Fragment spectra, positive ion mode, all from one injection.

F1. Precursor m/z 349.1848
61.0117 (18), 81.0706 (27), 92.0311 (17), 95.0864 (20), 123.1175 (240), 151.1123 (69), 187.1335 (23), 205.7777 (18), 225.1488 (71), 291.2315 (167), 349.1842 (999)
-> [M+Na]+ of C14H30O8; best candidate, uncertain: heptaethylene glycol, OCCOCCOCCOCCOCCOCCOCCO. Another ion of the same compound would help confirm this. Estimated probability 0.65. Observed at 1156 s.

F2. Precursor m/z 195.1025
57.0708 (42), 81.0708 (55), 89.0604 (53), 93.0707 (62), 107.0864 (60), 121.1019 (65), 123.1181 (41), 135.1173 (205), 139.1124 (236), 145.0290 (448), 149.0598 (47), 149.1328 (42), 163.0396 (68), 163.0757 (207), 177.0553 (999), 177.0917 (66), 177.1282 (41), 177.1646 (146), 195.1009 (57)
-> Reads as calcium adduct ion (CaC5H19N2O3+). Estimated probability 0.53. Observed at 1142 s.

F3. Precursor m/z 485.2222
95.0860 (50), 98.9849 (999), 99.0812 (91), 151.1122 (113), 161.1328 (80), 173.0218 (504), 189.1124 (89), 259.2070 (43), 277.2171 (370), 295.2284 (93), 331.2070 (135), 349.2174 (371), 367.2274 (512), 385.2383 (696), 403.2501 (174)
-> Tentative composition C24H37O8S+. This scan alone may not settle the call. Observed at 1158 s.

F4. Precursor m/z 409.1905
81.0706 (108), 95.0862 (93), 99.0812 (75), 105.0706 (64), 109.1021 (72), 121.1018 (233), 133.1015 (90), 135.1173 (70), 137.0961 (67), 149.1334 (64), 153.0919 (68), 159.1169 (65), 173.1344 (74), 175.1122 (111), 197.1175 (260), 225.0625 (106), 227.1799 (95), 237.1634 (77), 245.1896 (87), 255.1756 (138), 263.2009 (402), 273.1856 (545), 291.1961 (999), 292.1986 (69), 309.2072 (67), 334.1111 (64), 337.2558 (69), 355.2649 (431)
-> Fragments with one fitting formula: 133.1015 C10H13+, 121.1018 C9H13+, 99.0812 C6H11O+, 95.0862 C7H11+, 81.0706 C6H9+. Observed at 1158 s.

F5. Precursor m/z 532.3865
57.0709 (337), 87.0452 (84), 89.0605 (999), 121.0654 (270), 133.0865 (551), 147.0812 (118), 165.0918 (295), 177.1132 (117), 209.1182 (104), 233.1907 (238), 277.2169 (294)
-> Tentatively CC(C)(C)CC(C)(C)c1ccc(OCCOCCOCCOCCOCCOCCOCCO)cc1 or a related isomer (C28H50O8, [M+NH4]+). Likely class: Benzene and substituted derivatives. Estimated probability 0.53. Observed at 1140 s.
Structure candidates for C28H50O8 [M+NH4]+, most likely first: CC(C)(C)CC(C)(C)c1ccc(OCCOCCOCCOCCOCCOCCOCCO)cc1 46%; other 54%

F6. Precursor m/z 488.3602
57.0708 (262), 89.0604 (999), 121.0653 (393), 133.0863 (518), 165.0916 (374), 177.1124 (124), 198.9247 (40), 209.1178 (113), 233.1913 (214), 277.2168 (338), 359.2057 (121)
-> Tentatively CC(C)(C)CC(C)(C)c1ccc(OCCOCCOCCOCCOCCOCCO)cc1 or a related isomer (C26H46O7, [M+NH4]+). Likely class: Benzene and substituted derivatives. Estimated probability 0.53. Observed at 1145 s.
Structure candidates for C26H46O7 [M+NH4]+, most likely first: CC(C)(C)CC(C)(C)c1ccc(OCCOCCOCCOCCOCCOCCO)cc1 45%; other 55%

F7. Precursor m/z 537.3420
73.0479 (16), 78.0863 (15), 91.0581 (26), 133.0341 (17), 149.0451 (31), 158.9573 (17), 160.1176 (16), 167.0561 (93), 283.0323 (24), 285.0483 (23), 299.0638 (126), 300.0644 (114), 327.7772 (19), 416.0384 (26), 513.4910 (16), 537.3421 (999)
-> Composition C28H50NaO8+; not identified further. Another ion of the same compound would help confirm this. Observed at 1142 s.

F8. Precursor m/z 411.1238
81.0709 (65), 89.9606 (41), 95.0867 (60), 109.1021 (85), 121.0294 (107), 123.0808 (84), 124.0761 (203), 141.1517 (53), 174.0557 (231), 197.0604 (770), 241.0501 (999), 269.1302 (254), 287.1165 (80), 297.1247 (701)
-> Fragments with one fitting formula: 124.0761 C7H10NO+, 109.1021 C8H13+, 95.0867 C7H11+, 81.0709 C6H9+. Tentative formulas, best first: C18H23N2O7S+ (score 0.28, explains 97%). Observed at 1152 s.

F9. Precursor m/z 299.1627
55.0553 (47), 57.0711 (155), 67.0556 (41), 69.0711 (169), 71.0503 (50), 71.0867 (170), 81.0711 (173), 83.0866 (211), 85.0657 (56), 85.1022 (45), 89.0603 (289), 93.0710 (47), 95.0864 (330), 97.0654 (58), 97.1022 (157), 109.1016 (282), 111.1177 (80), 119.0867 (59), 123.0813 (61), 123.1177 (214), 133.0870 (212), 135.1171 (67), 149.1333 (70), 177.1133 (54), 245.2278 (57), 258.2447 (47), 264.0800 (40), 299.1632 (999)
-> Likely formula C17H24O3 ([M+Na]+, ion C17H24NaO3+). Estimated probability 0.76. Observed at 1141 s.

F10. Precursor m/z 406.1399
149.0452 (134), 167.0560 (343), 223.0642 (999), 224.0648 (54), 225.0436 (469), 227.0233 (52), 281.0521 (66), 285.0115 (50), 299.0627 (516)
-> Reads as siloxane background ion. Estimated probability 0.95. Observed at 1143 s.

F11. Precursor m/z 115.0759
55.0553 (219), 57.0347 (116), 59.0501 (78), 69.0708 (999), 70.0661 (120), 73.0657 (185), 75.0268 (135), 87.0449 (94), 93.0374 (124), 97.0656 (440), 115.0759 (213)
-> Precursor loses H2O to 97.0656, C2H2O to 73.0657, CH2O2 to 69.0708, C2H4O2 to 55.0553. Fragments with one fitting formula: 97.0656 C6H9O+, 73.0657 C4H9O+, 70.0661 C4H8N+, 69.0708 C5H9+, 55.0553 C4H7+. Observed at 1139 s.

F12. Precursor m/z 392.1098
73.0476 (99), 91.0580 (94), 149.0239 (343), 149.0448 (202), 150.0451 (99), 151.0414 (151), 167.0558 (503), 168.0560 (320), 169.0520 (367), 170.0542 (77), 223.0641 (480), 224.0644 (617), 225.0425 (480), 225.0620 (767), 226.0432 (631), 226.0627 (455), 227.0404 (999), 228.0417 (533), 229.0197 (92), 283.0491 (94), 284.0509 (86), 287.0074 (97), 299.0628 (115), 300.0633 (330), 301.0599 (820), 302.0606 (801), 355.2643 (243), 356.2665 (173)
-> Fragments with one fitting formula: 168.0560 C10H6N3+. Observed at 1145 s.

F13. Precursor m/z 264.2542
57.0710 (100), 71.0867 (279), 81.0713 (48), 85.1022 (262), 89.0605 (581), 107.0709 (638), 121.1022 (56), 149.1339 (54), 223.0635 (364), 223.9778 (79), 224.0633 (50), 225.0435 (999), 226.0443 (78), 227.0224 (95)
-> Likely formula C14H30O3 ([M+NH4]+, ion C14H34NO3+). Likely class: Organooxygen compounds. Estimated probability 0.91. Observed at 1144 s.
Structure candidates for C14H30O3 [M+NH4]+, most likely first: 2-(2-decoxyethoxy)ethanol, CCCCCCCCCCOCCOCCO 15%; 2-(2-decan-2-yloxyethoxy)ethanol, CCCCCCCCC(C)OCCOCCO 5%; 2-[2-(7-methylnonoxy)ethoxy]ethanol, CCC(C)CCCCCCOCCOCCO 4%; other 76%

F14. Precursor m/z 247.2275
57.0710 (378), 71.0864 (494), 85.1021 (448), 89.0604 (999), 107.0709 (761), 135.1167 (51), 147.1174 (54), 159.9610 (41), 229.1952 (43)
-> Tentatively 2-(2-decoxyethoxy)ethanol, CCCCCCCCCCOCCOCCO or a related isomer (C14H30O3, [M+H]+). Likely class: Organooxygen compounds. Estimated probability 0.69. Observed at 1142 s.
Structure candidates for C14H30O3 [M+H]+, most likely first: 2-(2-decoxyethoxy)ethanol, CCCCCCCCCCOCCOCCO 69%; other 31%

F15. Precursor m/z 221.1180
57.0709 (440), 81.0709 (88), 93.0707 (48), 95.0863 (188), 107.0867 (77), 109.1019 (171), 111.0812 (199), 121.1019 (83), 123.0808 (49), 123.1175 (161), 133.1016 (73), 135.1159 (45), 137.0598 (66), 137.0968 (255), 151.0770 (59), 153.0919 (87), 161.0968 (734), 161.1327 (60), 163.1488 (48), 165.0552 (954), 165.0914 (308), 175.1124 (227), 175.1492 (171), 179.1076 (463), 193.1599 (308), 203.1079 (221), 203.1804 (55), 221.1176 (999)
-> Precursor loses C2H2O to 179.1076, CH2O2 to 175.1124, C4H8 to 165.0552, C2H4O2 to 161.0968. Composition C13H17O3+; not identified further. This scan alone may not settle the call. Estimated probability 0.91. Observed at 1139 s.

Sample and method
Source given for the study: C57BL/6
Mass spectrometer: Q-Exactive
Study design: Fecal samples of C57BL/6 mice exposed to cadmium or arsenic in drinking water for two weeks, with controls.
Method: nanoLC Q-Exactive positive DDA
Project: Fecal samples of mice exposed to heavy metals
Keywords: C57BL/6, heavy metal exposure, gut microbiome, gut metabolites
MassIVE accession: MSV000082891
